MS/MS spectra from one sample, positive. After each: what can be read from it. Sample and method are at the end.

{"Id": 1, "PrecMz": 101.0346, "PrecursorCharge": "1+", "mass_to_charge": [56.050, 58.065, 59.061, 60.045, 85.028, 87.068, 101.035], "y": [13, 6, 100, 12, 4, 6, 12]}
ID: Ion C3H5N2O2+, likely [M+H]+ of C3H4N2O2; structure open. Much of the strong signal is not assigned to this ion. RT 10.5 min.

{"Id": 2, "PrecMz": 416.3513, "PrecursorCharge": "1+", "mass_to_charge": [81.070, 95.086, 109.101, 119.086, 123.117, 135.117, 365.321, 398.342, 399.346, 416.352], "y": [18, 25, 15, 12, 7, 7, 7, 62, 20, 100], "ann": ["C6H9+", "C7H11+", "C8H13+", "C9H11+", "C9H15+", "C10H15+", "", "C27H44NO+ (loss of H2O)", "", "C27H46NO2+ (precursor)"]}
ID: Ion C27H46NO2+, likely [M+H]+ of C27H45NO2; structure open. Class: Steroids and steroid derivatives. Estimated probability 0.90. RT 10.5 min.
Candidates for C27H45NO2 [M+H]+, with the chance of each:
  CC(C)CCCC(C)C1CCC2C3CCC4CC(=NO)C5OC5C4(C)C3CCC12C 0.10
  CC(C)CCCC(C)C1CCC2C3CC(=NO)C4=CC(O)CCC4(C)C3CCC12C 0.09
  CC(C)CCCC(C)C1CCC2C3C(=NO)C=C4CC(O)CCC4(C)C3CCC12C 0.09
  not listed 0.72

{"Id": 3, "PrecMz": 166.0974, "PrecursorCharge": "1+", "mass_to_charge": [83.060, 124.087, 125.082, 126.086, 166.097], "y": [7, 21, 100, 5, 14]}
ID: Ion formula probably C8H12N3O+. The call may need more than this one scan. RT 11.0 min.

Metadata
Instrument: Q Exactive
Study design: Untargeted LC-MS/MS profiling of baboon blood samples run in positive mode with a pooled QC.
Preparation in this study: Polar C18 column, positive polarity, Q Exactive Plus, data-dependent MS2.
Run details: run type: pooled QC; method: Polar C18, positive polarity, Q Exactive Plus, ddMS2
Project: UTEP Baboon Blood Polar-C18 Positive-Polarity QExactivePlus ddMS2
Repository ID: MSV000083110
